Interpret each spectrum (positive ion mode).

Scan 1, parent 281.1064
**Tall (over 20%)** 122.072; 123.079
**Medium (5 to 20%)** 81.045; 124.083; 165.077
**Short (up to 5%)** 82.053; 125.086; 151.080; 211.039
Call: Tentatively Cc1ncc(Cn2c(C)c(CCO)sc2=O)c(N)n1 (C12H16N4O2S, [M+H]+). (p = 0.66). It comes off at 5.4 min.
Annotated peaks: 81.045 C4H5N2+; 122.072 C6H8N3+; 123.079 C6H9N3+•; 165.077 C7H9N4O+
Candidates for C12H16N4O2S [M+H]+, with the chance of each: Cc1ncc(Cn2c(C)c(CCO)sc2=O)c(N)n1 0.66; not listed 0.34

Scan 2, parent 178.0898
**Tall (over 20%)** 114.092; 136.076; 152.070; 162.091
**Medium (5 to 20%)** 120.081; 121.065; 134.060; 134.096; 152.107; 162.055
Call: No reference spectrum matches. Formula: undetermined. Low-mass fragments fit 114.092 C6H12NO+. It comes off at 5.4 min.

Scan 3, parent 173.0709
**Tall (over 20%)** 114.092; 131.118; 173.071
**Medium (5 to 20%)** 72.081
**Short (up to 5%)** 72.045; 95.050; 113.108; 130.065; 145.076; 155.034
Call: Tentative composition C10H9N2O+. Another ion of the same compound would help confirm this. Some main peaks are unassigned, so the spectrum may be mixed. It comes off at 5.4 min.

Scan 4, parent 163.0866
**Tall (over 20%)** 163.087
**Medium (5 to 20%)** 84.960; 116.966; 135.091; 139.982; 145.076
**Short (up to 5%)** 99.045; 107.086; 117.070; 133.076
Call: C9H11N2O+; most likely C9H10N2O as [M+H]+. No structure assigned. (p = 0.83). It comes off at 5.4 min.
Annotated peaks: 107.086 C8H11+ (loss of CN2O); 133.076 C8H9N2+ (loss of CH2O); 135.091 C8H11N2+ (loss of CO); 145.076 C9H9N2+ (loss of H2O); 163.087 precursor

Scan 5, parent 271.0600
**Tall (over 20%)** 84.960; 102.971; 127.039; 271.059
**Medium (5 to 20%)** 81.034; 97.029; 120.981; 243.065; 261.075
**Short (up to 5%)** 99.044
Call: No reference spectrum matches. Formula: undetermined. Neutral losses: CO to 243.065. Low-mass fragments fit 97.029 C5H5O2+, 81.034 C5H5O+. It comes off at 5.5 min.

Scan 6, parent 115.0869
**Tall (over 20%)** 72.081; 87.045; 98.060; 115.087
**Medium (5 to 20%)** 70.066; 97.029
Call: C5H11N2O+; most likely C5H10N2O as [M+H]+. No structure assigned. (p = 0.89). It comes off at 5.5 min.
Annotated peaks: 70.066 C4H8N+ (loss of CH3NO); 72.081 C4H10N+ (loss of HNCO); 98.060 C5H8NO+ (loss of NH3); 115.087 precursor
Candidates for C5H10N2O [M+H]+, with the chance of each: 1,3-diazepan-2-one, O=C1NCCCCN1 0.16; pyrrolidine-1-carboxamide, NC(=O)N1CCCC1 0.08; not listed 0.76

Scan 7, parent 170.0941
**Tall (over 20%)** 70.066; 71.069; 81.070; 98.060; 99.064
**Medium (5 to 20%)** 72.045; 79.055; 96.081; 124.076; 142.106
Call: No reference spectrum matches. Formula: undetermined. Low-mass fragments fit 124.076 C7H10NO+, 98.060 C5H8NO+, 96.081 C6H10N+, 81.070 C6H9+, 79.055 C6H7+, 72.045 C3H6NO+, 70.066 C4H8N+. It comes off at 5.5 min.

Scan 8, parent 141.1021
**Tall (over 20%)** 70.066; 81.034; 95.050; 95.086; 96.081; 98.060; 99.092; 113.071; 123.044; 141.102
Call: C7H13N2O+; most likely C7H12N2O as [M+H]+. No structure assigned. (p = 0.81). It comes off at 5.5 min.
Annotated peaks: 70.066 C4H8N+ (loss of C3H5NO); 81.034 C5H5O+ (loss of C2H8N2); 95.050 C6H7O+ (loss of CH6N2); 96.081 C6H10N+ (loss of CH3NO); 98.060 C5H8NO+ (loss of C2H5N); 99.092 C5H11N2+ (loss of C2H2O); 113.071 C5H9N2O+ (loss of C2H4); 141.102 precursor

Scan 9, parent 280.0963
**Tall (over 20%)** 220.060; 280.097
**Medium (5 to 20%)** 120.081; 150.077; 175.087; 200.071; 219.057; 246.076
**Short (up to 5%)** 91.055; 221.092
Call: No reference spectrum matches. Formula: undetermined. Low-mass fragments fit 150.077 C6H8N5+, 120.081 C8H10N+, 91.055 C7H7+. It comes off at 5.5 min.

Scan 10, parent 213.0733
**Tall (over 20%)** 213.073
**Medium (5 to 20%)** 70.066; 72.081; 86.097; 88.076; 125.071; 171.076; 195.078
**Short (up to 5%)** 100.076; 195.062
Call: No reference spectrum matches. Formula: undetermined. Neutral losses: H2O to 195.062. Low-mass fragments fit 171.076 C7H11N2O3+. It comes off at 5.5 min.

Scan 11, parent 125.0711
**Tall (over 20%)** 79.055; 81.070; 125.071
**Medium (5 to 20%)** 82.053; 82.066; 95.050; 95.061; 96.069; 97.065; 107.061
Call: Ion formula C6H9N2O+; adduct and structure open. It comes off at 5.5 min.

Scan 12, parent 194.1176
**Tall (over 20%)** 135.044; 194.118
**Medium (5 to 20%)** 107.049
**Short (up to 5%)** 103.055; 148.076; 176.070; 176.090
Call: Tentatively (4-carboxyphenyl)methyl-trimethylazanium, C[N+](C)(C)Cc1ccc(C(=O)O)cc1 or a related isomer (C11H16NO2, [M]+). (p = 0.51). It comes off at 5.5 min.
Annotated peaks: 107.049 C7H7O+ (loss of C4H9NO); 135.044 C8H7O2+ (loss of C3H9N); 194.118 precursor
Candidates for C11H16NO2 [M]+, with the chance of each: (4-carboxyphenyl)methyl-trimethylazanium, C[N+](C)(C)Cc1ccc(C(=O)O)cc1 0.33; (3-carboxyphenyl)methyl-trimethylazanium, C[N+](C)(C)Cc1cccc(C(=O)O)c1 0.06; not listed 0.61

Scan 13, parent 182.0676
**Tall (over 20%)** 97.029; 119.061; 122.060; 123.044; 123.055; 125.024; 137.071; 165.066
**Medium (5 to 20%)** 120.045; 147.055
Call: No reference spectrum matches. Formula: undetermined. Low-mass fragments fit 165.066 C8H9N2O2+, 137.071 C7H9N2O+, 125.024 C6H5O3+, 123.055 C6H7N2O+, 123.044 C7H7O2+, 122.060 C7H8NO+, 119.061 C7H7N2+. It comes off at 5.6 min.

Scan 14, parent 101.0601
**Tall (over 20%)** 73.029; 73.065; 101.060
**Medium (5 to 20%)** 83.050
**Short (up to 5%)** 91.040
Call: C5H9O2+; most likely C5H8O2 as [M+H]+. No structure assigned. (p = 0.78). It comes off at 5.6 min.
Annotated peaks: 73.029 C3H5O2+ (loss of C2H4); 73.065 C4H9O+ (loss of CO); 83.050 C5H7O+ (loss of H2O); 101.060 precursor
Candidates for C5H8O2 [M+H]+, with the chance of each: 2(3H)-Furanone, dihydro-3-methyl-, (R)-, CC1CCOC1=O 0.07; Gamma-Valerolactone, CC1CCC(=O)O1 0.07; 1,5-dioxaspiro[3.3]heptane, C1CC2(CCO2)O1 0.07; 2-ethenyloxetan-2-ol, C=CC1(O)CCO1 0.07; Ethyl acrylate, C=CC(=O)OCC 0.06; not listed 0.66

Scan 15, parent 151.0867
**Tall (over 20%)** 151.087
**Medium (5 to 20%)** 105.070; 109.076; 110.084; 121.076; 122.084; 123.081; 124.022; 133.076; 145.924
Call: C8H11N2O+; most likely C8H10N2O as [M+H]+. No structure assigned. (p = 0.73). It comes off at 5.7 min.
Annotated peaks: 109.076 C6H9N2+ (loss of C2H2O); 121.076 C7H9N2+ (loss of CH2O); 122.084 C7H10N2+•; 133.076 C8H9N2+ (loss of H2O); 151.087 precursor

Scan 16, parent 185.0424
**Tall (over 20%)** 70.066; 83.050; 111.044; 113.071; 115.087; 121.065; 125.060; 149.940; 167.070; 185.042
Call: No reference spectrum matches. Formula: undetermined. Low-mass fragments fit 83.050 C5H7O+. It comes off at 5.7 min.

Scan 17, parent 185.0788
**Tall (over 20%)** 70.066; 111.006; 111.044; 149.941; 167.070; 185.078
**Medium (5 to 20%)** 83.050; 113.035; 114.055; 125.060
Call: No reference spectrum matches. Formula: undetermined. Neutral losses: H2O to 167.070. Low-mass fragments fit 114.055 C5H8NO2+, 113.035 C4H5N2O2+, 111.044 C6H7O2+. It comes off at 5.8 min.

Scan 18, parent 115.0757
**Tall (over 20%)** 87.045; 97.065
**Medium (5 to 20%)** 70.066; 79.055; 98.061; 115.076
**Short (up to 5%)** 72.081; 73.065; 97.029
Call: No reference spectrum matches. Formula: undetermined. Neutral losses: H2O to 97.065, C2H4 to 87.045, 2 H2O to 79.055. Low-mass fragments fit 97.065 C6H9O+, 87.045 C4H7O2+, 70.066 C4H8N+. It comes off at 5.8 min.

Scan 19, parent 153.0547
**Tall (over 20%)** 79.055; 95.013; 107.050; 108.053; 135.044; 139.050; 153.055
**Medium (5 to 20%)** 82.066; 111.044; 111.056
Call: Ion formula C8H9O3+; adduct and structure open. (p = 1.00). It comes off at 5.8 min.
Annotated peaks: 79.055 C6H7+ (loss of C2H2O3); 95.013 C5H3O2+ (loss of C3H6O); 107.050 C7H7O+ (loss of CH2O2); 111.044 C6H7O2+ (loss of C2H2O); 135.044 C8H7O2+ (loss of H2O); 153.055 precursor

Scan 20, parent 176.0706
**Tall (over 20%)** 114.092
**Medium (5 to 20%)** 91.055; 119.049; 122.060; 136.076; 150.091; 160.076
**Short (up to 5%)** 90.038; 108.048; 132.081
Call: Ion formula C10H10NO2+; adduct and structure open. A better scan would help confirm this. Some main peaks are unassigned, so the spectrum may be mixed. It comes off at 5.8 min.

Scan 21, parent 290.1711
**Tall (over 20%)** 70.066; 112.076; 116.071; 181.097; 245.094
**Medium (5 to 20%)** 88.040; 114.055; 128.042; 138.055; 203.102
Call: Tentative composition C12H24N3O5+. (p = 0.71). It comes off at 5.9 min.
Annotated peaks: 70.066 C4H8N+; 88.040 C3H6NO2+; 112.076 C6H10NO+; 114.055 C5H8NO2+; 116.071 C5H10NO2+; 138.055 C7H8NO2+; 181.097 C9H13N2O2+; 203.102 C8H15N2O4+ (loss of C4H9NO)

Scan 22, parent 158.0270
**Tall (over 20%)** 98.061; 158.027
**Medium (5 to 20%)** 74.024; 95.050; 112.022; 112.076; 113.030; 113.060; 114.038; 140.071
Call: Tentative composition C6H8NO2S+. (p = 0.66). It comes off at 5.9 min.
Annotated peaks: 74.024 C2H4NO2+ (loss of C4H4S); 95.050 C6H7O+ (loss of HNOS); 98.061 C5H8NO+ (loss of COS); 112.022 C5H6NS+ (loss of CH2O2); 114.038 C5H8NS+ (loss of CO2); 158.027 precursor
Candidates for C6H7NO2S [M+H]+, with the chance of each: Cc1ncsc1CC(=O)O 0.21; not listed 0.79

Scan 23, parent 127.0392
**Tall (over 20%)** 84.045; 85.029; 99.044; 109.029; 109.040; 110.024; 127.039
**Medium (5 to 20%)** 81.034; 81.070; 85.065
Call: Ion formula C6H7O3+; adduct and structure open. It comes off at 5.9 min.

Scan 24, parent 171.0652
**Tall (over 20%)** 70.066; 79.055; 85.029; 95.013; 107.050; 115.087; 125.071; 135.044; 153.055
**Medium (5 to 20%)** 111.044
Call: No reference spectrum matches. Formula: undetermined. Neutral losses: H2O to 153.055, 2 H2O to 135.044, C2H4O2 to 111.044, CH2O2 + H2O to 107.050. Low-mass fragments fit 153.055 C8H9O3+, 125.071 C6H9N2O+, 111.044 C6H7O2+, 107.050 C7H7O+, 95.013 C5H3O2+, 85.029 C4H5O2+, 79.055 C6H7+. It comes off at 5.9 min.

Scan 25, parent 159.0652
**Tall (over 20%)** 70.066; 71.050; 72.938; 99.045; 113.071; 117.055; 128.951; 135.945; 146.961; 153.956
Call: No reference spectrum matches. Formula: undetermined. Neutral losses: C2H2O to 117.055, C2H4O2 to 99.045. Low-mass fragments fit 117.055 C5H9O3+, 113.071 C5H9N2O+, 99.045 C5H7O2+, 71.050 C4H7O+. It comes off at 6.0 min.

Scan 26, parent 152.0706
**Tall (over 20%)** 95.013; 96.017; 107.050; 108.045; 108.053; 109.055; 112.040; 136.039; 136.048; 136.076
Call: Ion formula C8H10NO2+; adduct and structure open. It comes off at 6.0 min.

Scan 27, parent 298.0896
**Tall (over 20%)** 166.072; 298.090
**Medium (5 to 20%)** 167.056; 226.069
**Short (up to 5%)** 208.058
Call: Tentative composition C11H17NNaO7+. A better scan would help confirm this. It comes off at 6.0 min.

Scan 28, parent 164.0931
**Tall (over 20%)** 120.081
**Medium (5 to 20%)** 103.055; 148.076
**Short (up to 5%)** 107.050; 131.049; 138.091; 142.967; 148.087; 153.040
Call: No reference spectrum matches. Formula: undetermined. Low-mass fragments fit 120.081 C8H10N+, 103.055 C8H7+. It comes off at 6.1 min.

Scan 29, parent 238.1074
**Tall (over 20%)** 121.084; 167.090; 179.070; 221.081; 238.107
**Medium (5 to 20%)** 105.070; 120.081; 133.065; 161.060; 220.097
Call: C12H16NO4+; most likely C12H15NO4 as [M+H]+. No structure assigned. (p = 0.77). It comes off at 6.1 min.
Annotated peaks: 105.070 C8H9+; 120.081 C8H10N+; 133.065 C9H9O+; 161.060 C10H9O2+ (loss of C2H7NO2); 179.070 C10H11O3+ (loss of C2H5NO); 220.097 C12H14NO3+ (loss of H2O); 221.081 C12H13O4+ (loss of NH3); 238.107 precursor

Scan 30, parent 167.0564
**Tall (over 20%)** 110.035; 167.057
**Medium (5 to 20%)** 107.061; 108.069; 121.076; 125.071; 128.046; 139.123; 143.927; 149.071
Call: Tentatively 1-Methylxanthine, Cn1c(=O)[nH]c2nc[nH]c2c1=O (C6H6N4O2, [M+H]+). It comes off at 6.1 min.

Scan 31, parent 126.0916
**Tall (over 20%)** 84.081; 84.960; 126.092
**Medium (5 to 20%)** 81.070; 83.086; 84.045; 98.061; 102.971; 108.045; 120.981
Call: Ion formula C7H12NO+; adduct and structure open. A better scan would help confirm this. It comes off at 6.1 min.

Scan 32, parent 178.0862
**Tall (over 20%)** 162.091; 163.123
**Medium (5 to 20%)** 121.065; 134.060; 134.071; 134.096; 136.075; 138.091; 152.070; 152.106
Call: Tentative composition C10H12NO2+. Some main peaks are unassigned, so the spectrum may be mixed. It comes off at 6.2 min.

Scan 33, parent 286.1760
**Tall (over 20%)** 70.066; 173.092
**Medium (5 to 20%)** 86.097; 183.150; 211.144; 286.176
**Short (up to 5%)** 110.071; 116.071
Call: Tentatively Ile-Pro-Gly, CCC(C)C(N)C(=O)N1CCCC1C(=O)NCC(=O)O or a related isomer (C13H23N3O4, [M+H]+). Likely class: Carboxylic acids and derivatives. (p = 0.51). It comes off at 6.2 min.
Annotated peaks: 70.066 C4H8N+; 86.097 C5H12N+; 173.092 C7H13N2O3+; 183.150 C10H19N2O+; 211.144 C11H19N2O2+ (loss of C2H5NO2); 286.176 precursor
Candidates for C13H23N3O4 [M+H]+, with the chance of each: Leu-Pro-Gly, CC(C)CC(N)C(=O)N1CCCC1C(=O)NCC(=O)O 0.30; Ile-Pro-Gly, CCC(C)C(N)C(=O)N1CCCC1C(=O)NCC(=O)O 0.10; not listed 0.60

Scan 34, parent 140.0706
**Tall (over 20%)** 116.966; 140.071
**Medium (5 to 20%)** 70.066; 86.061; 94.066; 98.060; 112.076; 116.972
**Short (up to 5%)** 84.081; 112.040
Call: Ion formula C7H10NO2+; adduct and structure open. (p = 0.99). It comes off at 6.2 min.
Annotated peaks: 70.066 C4H8N+ (loss of C3H2O2); 84.081 C5H10N+ (loss of C2O2); 86.061 C4H8NO+ (loss of C3H2O); 94.066 C6H8N+ (loss of CH2O2); 98.060 C5H8NO+ (loss of C2H2O); 112.040 C5H6NO2+ (loss of C2H4); 112.076 C6H10NO+ (loss of CO); 140.071 precursor

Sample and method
Organism listed for the study: Streptomyces
MS platform: Q Exactive
Sample: genotype: wild type; extract: methanol; medium: MYM
Project: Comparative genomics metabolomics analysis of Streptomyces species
